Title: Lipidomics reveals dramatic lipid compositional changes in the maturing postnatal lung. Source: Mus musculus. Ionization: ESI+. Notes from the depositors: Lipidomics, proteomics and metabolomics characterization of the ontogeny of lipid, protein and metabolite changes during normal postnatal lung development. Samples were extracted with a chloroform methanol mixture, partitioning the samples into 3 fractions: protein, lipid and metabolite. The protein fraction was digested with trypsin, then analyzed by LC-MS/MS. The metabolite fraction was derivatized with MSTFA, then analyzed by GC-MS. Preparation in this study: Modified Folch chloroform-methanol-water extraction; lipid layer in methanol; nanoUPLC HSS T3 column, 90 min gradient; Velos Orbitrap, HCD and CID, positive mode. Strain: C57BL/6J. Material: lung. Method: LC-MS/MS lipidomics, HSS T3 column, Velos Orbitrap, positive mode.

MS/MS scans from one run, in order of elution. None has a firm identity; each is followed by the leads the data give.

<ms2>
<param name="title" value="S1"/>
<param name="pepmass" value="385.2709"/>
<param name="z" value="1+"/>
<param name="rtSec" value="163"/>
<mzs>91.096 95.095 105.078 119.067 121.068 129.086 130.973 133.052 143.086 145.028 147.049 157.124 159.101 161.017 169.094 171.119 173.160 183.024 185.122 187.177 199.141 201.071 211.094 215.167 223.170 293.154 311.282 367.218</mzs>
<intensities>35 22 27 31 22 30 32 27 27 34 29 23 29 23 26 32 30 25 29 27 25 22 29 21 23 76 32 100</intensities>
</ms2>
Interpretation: Ion formula C25H37O3+; adduct and structure open. A better scan would help confirm this. Some main peaks are unassigned, so the spectrum may be mixed.

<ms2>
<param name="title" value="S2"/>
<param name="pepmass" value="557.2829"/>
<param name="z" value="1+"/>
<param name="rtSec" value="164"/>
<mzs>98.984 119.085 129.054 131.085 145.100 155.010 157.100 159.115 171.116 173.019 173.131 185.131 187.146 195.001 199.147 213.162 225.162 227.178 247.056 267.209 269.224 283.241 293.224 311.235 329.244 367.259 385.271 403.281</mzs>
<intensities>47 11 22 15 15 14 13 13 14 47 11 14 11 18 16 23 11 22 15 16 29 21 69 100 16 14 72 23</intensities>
<ann>"H4O4P+" "C9H11+" "C6H9O3+" "C10H11+" "C11H13+" "C3H8O5P+" "C12H13+" "" "C13H15+" "C3H10O6P+" "C13H17+" "C14H17+" "C14H19+" "" "C15H19+" "C16H21+" "C17H21+" "C17H23+" "C6H16O8P+" "C20H27+" "C20H29+" "C21H31+" "C22H29+" "C22H31O+" "C22H33O2+" "" "C25H37O3+" "C25H39O4+"</ann>
</ms2>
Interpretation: Likely the lipid LPG 22:6 (C28H45O9P, [M+H]+). Estimated probability 0.84.

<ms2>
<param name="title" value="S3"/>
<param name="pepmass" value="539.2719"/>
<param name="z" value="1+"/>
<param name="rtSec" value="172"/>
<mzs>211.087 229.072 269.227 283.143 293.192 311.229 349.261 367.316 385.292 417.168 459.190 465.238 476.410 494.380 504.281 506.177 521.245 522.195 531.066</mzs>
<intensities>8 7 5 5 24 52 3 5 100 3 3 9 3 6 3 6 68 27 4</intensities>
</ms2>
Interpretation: Best ion formula, uncertain: C28H44O8P+. Another ion of the same compound would help confirm this. Some main peaks are unassigned, so the spectrum may be mixed.

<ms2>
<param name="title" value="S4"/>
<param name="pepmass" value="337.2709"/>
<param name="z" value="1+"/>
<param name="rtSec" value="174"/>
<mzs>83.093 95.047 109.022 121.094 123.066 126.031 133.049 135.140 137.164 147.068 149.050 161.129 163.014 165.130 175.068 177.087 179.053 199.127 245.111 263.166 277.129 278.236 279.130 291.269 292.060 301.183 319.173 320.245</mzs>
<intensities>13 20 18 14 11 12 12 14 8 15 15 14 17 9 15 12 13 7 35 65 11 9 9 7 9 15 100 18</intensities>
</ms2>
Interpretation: Ion formula C21H37O3+; adduct and structure open. A better scan would help confirm this. Some main peaks are unassigned, so the spectrum may be mixed.

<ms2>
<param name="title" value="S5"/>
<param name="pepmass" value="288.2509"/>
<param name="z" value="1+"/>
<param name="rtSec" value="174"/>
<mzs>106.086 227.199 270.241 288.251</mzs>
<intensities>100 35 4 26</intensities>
<ann>"C4H12NO2+" "C14H27O2+ (C2H7NO lost)" "C16H32NO2+ (H2O lost)" "precursor"</ann>
</ms2>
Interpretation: Likely Lauryl diethanolamide, CCCCCCCCCCCC(=O)N(CCO)CCO or a close isomer (C16H33NO3, [M+H]+). Likely class: Fatty Acyls. Estimated probability 0.83.
Structure candidates for C16H33NO3 [M+H]+, most likely first: Lauryl diethanolamide, CCCCCCCCCCCC(=O)N(CCO)CCO, p=0.43; something else, p=0.57

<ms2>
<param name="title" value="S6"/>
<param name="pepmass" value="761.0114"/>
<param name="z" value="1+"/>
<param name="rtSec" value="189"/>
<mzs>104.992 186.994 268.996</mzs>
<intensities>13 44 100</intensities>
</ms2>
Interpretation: Reads as salt cluster ion (C18H27O18Na10+). Estimated probability 0.85.

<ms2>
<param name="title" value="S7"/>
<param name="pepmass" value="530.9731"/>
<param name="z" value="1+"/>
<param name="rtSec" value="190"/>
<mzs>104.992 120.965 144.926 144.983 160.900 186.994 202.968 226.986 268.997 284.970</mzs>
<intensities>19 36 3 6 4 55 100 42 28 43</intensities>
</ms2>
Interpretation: Likely inorganic or metal-containing ion. Estimated probability 0.80.

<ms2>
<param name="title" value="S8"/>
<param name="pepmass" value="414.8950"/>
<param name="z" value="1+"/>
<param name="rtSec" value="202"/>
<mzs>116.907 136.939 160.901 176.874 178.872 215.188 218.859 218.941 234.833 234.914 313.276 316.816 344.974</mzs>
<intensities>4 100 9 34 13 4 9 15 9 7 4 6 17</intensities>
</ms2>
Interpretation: Likely inorganic or metal-containing ion. Estimated probability 0.80.

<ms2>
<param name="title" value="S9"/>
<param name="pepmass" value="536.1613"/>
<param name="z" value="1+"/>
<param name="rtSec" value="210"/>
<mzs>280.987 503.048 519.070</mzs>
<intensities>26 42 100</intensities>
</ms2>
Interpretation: Likely siloxane background ion. A better scan would help confirm this. Estimated probability 0.93.

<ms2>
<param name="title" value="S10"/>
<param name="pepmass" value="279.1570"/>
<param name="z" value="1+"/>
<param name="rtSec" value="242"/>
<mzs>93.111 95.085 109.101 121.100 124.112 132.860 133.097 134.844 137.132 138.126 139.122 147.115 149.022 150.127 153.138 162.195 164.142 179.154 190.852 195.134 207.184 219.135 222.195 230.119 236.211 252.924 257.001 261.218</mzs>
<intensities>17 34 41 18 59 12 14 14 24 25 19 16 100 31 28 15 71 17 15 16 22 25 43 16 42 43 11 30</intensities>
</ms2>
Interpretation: Best ion formula, uncertain: C16H23O4+.

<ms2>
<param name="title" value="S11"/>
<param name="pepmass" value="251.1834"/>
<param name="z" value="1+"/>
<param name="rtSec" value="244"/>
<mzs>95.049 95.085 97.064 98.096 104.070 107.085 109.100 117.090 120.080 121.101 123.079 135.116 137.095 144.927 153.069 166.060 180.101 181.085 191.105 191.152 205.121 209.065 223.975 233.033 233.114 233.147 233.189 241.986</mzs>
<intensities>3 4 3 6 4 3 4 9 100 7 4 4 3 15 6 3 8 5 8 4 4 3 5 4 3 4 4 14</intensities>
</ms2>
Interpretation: Fragments with one fitting formula: 121.101 C9H13+, 117.090 C6H13O2+, 98.096 C6H12N+. No formula scored well. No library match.

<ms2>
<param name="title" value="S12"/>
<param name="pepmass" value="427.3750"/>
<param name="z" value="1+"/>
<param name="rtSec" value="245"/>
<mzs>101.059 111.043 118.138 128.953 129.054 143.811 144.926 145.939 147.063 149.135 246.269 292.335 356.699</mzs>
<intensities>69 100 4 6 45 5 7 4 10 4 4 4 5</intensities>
<ann>"C5H9O2+" "C6H7O2+" "" "" "C6H9O3+" "" "" "" "" "" "" "" ""</ann>
</ms2>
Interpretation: Ion C26H51O4+, likely [M+H]+ of C26H50O4; structure open. Likely class: Fatty Acyls. Estimated probability 0.98.
Structure candidates for C26H50O4 [M+H]+, most likely first: bis(8-methylnonyl) hexanedioate, CC(C)CCCCCCCOC(=O)CCCCC(=O)OCCCCCCCC(C)C, p=0.21; didecyl hexanedioate, CCCCCCCCCCOC(=O)CCCCC(=O)OCCCCCCCCCC, p=0.08; bis(5-methyl-2-propan-2-ylhexyl) hexanedioate, CC(C)CCC(COC(=O)CCCCC(=O)OCC(CCC(C)C)C(C)C)C(C)C, p=0.03; something else, p=0.68

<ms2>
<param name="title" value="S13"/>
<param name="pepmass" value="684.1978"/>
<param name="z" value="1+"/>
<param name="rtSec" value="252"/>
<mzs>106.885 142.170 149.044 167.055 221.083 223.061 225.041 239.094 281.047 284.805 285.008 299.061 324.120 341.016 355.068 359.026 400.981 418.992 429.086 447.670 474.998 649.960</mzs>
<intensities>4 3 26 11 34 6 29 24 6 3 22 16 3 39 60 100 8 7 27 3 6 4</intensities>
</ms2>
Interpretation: Likely siloxane background ion. Estimated probability 0.95.

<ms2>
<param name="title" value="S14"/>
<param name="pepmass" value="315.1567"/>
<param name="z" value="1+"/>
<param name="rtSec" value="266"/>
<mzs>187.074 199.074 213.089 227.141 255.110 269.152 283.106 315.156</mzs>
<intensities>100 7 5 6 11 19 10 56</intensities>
<ann>"C12H11O2+" "C13H11O2+" "C14H13O2+" "C16H19O+ (C3H4O3 lost)" "" "C18H21O2+ (CH2O2 lost)" "" "precursor"</ann>
</ms2>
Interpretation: Tentatively CC(=O)c1ccc2c(c1)C(=O)CC1C(C)(C(=O)O)CCCC21C (C19H22O4, [M+H]+). Likely class: Prenol lipids. Estimated probability 0.54.
Structure candidates for C19H22O4 [M+H]+, most likely first: CC(=O)c1ccc2c(c1)C(=O)CC1C(C)(C(=O)O)CCCC21C, p=0.54; something else, p=0.46

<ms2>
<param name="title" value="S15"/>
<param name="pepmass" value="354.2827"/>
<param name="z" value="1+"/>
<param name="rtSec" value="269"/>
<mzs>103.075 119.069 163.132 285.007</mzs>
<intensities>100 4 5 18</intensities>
<ann>"C5H11O2+" "" "C8H19O3+" ""</ann>
</ms2>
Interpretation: Best ion formula, uncertain: C17H40NO6+. Likely class: Organooxygen compounds. Estimated probability 0.68.
Structure candidates for C17H36O6 [M+NH4]+, most likely first: CCCCOCCOCCOCOCCOCCOCCCC, p=0.31; something else, p=0.69

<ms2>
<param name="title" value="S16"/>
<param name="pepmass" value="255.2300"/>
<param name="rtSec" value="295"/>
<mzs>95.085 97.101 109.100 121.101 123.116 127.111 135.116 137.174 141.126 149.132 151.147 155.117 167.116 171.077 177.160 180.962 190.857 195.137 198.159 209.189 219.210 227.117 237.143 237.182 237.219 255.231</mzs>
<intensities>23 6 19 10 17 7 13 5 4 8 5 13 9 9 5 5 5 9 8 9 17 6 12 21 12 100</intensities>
<ann>"C7H11+" "C7H13+" "C8H13+" "C9H13+" "C9H15+" "C8H15O+" "C10H15+" "" "C9H17O+" "" "C11H19+" "" "" "" "" "" "" "" "" "C14H25O+ (C2H6O lost)" "C16H27+ (2 H2O lost)" "" "" "" "C16H29O+ (H2O lost)" "precursor"</ann>
</ms2>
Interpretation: Best ion formula, uncertain: C16H31O2+. Estimated probability 0.88.
Structure candidates for C16H30O2 [M+H]+, most likely first: 5-hexadecanolide, CCCCCCCCCCCC1CCCC(=O)O1, p=0.14; Ambroxdiol, CC1(C)CCCC2(C)C1CCC(C)(O)C2CCO, p=0.04; CC1CCC2C(C)(C)CCCC2(O)C1(C)CCO, p=0.03; something else, p=0.79

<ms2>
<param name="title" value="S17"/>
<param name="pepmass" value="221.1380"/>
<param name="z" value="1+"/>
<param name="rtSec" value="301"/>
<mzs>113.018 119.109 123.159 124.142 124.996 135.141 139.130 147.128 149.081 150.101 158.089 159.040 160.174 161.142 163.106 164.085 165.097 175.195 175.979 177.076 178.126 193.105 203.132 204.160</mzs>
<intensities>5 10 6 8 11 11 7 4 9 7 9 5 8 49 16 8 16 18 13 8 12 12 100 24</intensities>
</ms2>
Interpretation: Fragments with one fitting formula: 150.101 C8H12N3+. No formula scored well. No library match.

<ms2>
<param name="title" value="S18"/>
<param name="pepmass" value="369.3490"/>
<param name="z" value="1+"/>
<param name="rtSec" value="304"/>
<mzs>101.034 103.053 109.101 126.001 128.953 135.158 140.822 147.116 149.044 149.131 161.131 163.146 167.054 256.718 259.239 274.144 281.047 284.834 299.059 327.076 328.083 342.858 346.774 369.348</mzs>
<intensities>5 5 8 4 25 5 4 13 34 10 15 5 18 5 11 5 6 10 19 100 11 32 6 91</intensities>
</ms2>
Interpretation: Fragments with one fitting formula: 161.131 C12H17+, 149.131 C11H17+, 147.116 C11H15+, 109.101 C8H13+, 103.053 C8H7+, 101.034 C3H5N2O2+. No formula scored well. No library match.

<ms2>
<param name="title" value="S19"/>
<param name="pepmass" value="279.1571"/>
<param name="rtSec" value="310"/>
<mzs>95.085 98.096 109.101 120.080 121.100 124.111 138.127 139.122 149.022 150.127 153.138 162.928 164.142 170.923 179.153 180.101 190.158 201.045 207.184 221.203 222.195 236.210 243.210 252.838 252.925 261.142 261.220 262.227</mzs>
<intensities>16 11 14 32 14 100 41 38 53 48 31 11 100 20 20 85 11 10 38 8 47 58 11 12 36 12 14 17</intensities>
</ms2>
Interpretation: Fragments with one fitting formula: 153.138 C9H17N2+, 150.127 C10H16N+, 139.122 C8H15N2+, 138.127 C9H16N+, 124.111 C8H14N+, 121.100 C9H13+, 120.080 C8H10N+, 109.101 C8H13+, 98.096 C6H12N+, 95.085 C7H11+. No formula scored well. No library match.
